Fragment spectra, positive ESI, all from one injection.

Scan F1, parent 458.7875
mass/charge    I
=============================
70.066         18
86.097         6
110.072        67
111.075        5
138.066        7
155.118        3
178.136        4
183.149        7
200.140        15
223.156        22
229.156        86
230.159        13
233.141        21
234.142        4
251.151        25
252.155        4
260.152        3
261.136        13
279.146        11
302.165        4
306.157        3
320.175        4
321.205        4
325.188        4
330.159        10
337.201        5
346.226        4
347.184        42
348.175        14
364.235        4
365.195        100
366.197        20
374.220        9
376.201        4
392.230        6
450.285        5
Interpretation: Low-mass fragments fit 86.097 C5H12N+, 70.066 C4H8N+. Possible markers: 70.066 (proline immonium). No confident formula. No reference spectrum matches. Retention time: 4.2 min.

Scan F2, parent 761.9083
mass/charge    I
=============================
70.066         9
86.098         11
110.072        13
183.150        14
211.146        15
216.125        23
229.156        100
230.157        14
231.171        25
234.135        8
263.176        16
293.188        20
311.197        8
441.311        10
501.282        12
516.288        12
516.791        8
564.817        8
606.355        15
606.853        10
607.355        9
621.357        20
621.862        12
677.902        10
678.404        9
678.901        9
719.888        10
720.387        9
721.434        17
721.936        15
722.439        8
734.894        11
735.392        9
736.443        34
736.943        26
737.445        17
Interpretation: Precursor loses HCN to 734.894. Low-mass fragments fit 86.098 C5H12N+, 70.066 C4H8N+. No confident formula. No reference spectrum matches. Retention time: 4.2 min.

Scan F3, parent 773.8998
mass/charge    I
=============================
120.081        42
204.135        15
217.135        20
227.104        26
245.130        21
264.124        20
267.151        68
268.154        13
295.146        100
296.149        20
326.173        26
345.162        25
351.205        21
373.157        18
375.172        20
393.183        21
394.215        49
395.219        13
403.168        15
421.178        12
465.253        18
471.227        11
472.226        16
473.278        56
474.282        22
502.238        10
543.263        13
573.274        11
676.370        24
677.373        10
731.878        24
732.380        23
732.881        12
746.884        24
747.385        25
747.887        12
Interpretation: Precursor loses HCN to 746.884. No confident formula. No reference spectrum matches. Retention time: 4.2 min.

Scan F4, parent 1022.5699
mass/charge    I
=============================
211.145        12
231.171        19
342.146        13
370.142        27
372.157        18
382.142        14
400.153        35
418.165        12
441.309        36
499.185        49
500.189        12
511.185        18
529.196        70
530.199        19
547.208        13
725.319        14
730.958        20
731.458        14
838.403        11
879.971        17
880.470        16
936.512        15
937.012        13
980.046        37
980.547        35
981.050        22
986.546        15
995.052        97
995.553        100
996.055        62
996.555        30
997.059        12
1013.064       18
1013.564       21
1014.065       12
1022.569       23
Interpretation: Precursor loses HCN to 995.553, 2 H2O to 986.546. No confident formula. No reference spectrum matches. Retention time: 4.4 min.

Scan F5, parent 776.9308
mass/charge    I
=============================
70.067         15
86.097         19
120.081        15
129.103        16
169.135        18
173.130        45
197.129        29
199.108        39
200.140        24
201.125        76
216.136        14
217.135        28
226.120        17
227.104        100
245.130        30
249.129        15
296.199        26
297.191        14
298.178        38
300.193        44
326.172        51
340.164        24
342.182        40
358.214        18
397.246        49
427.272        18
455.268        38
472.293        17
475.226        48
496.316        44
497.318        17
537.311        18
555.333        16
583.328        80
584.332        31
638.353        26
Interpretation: Low-mass fragments fit 169.135 C9H17N2O+, 86.097 C5H12N+. Possible markers: 86.097 (leucine or isoleucine immonium). No confident formula. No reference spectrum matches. Retention time: 4.5 min.

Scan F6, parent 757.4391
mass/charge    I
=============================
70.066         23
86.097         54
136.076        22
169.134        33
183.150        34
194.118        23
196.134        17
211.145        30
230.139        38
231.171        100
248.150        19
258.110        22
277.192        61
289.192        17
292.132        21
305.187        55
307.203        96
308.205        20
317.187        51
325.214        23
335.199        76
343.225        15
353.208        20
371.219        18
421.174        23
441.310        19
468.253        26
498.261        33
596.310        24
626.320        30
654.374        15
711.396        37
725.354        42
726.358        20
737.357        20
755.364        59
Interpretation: Precursor loses C2H6O to 711.396. Low-mass fragments fit 86.097 C5H12N+, 70.066 C4H8N+. Possible markers: 86.097 (leucine or isoleucine immonium), 70.066 (proline immonium). No confident formula. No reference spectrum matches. Retention time: 4.5 min.

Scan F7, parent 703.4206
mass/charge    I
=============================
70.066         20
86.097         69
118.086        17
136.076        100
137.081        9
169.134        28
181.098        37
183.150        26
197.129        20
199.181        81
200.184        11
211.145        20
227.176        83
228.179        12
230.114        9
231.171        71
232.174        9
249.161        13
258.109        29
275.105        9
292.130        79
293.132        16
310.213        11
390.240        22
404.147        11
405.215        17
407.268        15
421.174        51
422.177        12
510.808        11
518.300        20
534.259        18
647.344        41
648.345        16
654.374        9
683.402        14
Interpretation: Low-mass fragments fit 118.086 C5H12NO2+, 86.097 C5H12N+, 70.066 C4H8N+. Possible markers: 86.097 (leucine or isoleucine immonium), 70.066 (proline immonium). No confident formula. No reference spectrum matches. Retention time: 4.6 min.

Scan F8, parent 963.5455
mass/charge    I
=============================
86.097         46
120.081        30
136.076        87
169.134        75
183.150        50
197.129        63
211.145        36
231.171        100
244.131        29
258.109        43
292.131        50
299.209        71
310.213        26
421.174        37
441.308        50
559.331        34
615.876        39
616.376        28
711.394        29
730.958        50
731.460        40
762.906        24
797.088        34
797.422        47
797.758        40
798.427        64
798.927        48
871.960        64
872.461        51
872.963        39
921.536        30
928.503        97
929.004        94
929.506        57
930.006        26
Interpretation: Precursor loses H2O + NH3 to 928.503, C2H2O to 921.536. Low-mass fragments fit 86.097 C5H12N+. Possible markers: 86.097 (leucine or isoleucine immonium). No confident formula. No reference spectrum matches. Retention time: 4.6 min.

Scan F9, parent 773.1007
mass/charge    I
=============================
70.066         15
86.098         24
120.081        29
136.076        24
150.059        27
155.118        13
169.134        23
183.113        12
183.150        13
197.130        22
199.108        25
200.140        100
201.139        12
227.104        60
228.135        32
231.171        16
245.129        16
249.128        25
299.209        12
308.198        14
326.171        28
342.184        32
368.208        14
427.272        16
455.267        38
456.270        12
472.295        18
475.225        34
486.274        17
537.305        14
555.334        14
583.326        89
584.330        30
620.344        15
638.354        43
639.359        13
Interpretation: Low-mass fragments fit 86.098 C5H12N+, 70.066 C4H8N+. Possible markers: 86.098 (leucine or isoleucine immonium). No confident formula. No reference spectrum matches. Retention time: 4.6 min.

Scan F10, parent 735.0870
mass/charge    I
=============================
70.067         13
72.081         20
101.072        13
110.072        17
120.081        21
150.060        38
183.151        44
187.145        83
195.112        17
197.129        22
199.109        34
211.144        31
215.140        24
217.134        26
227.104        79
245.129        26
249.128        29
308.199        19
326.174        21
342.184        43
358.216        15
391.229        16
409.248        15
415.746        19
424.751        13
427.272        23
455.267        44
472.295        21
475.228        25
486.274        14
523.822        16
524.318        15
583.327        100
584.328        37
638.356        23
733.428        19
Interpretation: Low-mass fragments fit 101.072 C4H9N2O+, 72.081 C4H10N+. No confident formula. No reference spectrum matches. Retention time: 4.7 min.

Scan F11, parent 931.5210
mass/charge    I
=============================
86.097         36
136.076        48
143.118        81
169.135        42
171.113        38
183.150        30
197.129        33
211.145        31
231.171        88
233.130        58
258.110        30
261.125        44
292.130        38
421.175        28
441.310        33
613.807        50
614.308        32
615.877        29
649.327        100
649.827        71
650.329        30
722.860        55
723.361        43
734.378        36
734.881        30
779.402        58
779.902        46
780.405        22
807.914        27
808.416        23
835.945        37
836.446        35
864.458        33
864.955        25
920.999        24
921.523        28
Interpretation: Low-mass fragments fit 86.097 C5H12N+. Possible markers: 86.097 (leucine or isoleucine immonium). No confident formula. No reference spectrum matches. Retention time: 4.8 min.

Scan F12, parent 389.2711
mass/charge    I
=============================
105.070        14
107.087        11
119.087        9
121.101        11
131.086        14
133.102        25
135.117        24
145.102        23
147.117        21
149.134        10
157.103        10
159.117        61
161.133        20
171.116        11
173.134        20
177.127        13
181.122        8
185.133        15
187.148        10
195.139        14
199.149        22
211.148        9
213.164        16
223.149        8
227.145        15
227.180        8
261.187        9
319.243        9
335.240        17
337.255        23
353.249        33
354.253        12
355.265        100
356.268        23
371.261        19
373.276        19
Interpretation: Ion formula C24H37O4+; adduct and structure open. Likely class: Steroids and steroid derivatives. Retention time: 4.9 min.
Annotated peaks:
  105.070 C8H9+
  107.087 C8H11+
  119.087 C9H11+
  121.101 C9H13+
  131.086 C10H11+
  133.102 C10H13+
  135.117 C10H15+
  145.102 C11H13+
  147.117 C11H15+
  149.134 C11H17+
  159.117 C12H15+
  161.133 C12H17+
  171.116 C13H15+
  173.134 C13H17+
  177.127 C12H17O+
  181.122 C11H17O2+
  185.133 C14H17+
  187.148 C14H19+
  195.139 C12H19O2+
  199.149 C15H19+
  211.148 C16H19+
  213.164 C16H21+
  227.145 C16H19O+
  227.180 C17H23+
  261.187 C17H25O2+
  335.240 C24H31O+ loss of 3 H2O
  353.249 C24H33O2+ loss of 2 H2O
  371.261 C24H35O3+ loss of H2O

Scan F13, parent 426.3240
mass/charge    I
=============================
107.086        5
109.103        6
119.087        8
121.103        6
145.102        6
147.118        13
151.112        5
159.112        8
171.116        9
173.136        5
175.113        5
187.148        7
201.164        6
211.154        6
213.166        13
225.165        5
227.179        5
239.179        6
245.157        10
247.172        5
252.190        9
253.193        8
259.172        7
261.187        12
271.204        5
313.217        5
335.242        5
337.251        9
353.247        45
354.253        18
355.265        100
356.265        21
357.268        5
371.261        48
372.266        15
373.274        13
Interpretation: [M+NH4]+ of C24H40O5; probably cholic acid, CC(CCC(=O)O)C1CCC2C3C(O)CC4CC(O)CCC4(C)C3CC(O)C12C or a near isomer. Likely class: Steroids and steroid derivatives. Retention time: 5.0 min.
Annotated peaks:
  107.086 C8H11+
  109.103 C8H13+
  119.087 C9H11+
  145.102 C11H13+
  147.118 C11H15+
  151.112 C10H15O+
  171.116 C13H15+
  175.113 C12H15O+
  187.148 C14H19+
  201.164 C15H21+
  213.166 C16H21+
  225.165 C17H21+
  227.179 C17H23+
  313.217 C21H29O2+
  337.251 C24H33O+ loss of H11NO4
  355.265 C24H35O2+ loss of H9NO3
  373.274 C24H37O3+ loss of 2 H2O + NH3
Structure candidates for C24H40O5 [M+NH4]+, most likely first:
  cholic acid, CC(CCC(=O)O)C1CCC2C3C(O)CC4CC(O)CCC4(C)C3CC(O)C12C: 11%
  avicholic acid, CC(CCC(=O)O)C1C(O)CC2C3C(O)CC4CC(O)CCC4(C)C3CCC21C: 10%
  1,3,12-Trihydroxycholan-24-oic acid, CC(CCC(=O)O)C1CCC2C3CCC4CC(O)CC(O)C4(C)C3CC(O)C12C: 10%
  CC(CCC(=O)O)C1CCC2C3C(O)CC4CC(O)CCC4(C)C3C(O)CC12C: 8%
  3a,4b,12a-Trihydroxy-5b-cholanoic acid, CC(CCC(=O)O)C1CCC2C3CCC4C(O)C(O)CCC4(C)C3CC(O)C12C: 6%
  none of these: 55%

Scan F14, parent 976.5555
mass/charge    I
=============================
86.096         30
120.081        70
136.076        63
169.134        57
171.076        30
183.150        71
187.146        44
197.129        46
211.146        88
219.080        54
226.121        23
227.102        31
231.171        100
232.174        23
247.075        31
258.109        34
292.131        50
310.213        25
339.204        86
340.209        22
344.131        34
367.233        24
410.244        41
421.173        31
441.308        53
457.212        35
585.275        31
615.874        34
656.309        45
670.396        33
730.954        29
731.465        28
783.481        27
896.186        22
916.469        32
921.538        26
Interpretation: Low-mass fragments fit 86.096 C5H12N+. Possible markers: 86.096 (leucine or isoleucine immonium). No confident formula. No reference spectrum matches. Retention time: 5.1 min.

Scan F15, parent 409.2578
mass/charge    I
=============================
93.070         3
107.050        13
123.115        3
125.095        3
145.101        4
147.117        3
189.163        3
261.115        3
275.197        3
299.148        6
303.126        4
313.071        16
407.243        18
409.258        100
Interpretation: Low-mass fragments fit 145.101 C11H13+, 93.070 C7H9+. No confident formula. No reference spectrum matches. Retention time: 5.4 min.

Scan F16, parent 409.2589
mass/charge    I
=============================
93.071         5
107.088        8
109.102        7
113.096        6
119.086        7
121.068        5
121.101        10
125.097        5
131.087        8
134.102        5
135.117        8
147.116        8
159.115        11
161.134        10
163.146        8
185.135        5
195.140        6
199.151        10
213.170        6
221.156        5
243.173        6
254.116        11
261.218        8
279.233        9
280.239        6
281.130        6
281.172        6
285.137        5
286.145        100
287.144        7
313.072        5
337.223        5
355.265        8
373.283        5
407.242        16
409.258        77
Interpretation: Low-mass fragments fit 135.117 C10H15+, 131.087 C10H11+, 119.086 C9H11+, 109.102 C8H13+. No confident formula. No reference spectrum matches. Retention time: 5.4 min.

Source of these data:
Organism: Mus musculus
Mass spectrometer: impact
Study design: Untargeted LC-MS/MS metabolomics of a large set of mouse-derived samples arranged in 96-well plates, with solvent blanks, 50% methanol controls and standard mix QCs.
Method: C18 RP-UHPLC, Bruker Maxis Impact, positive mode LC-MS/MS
Keywords: GNPS, Metabolomics, mus musculus
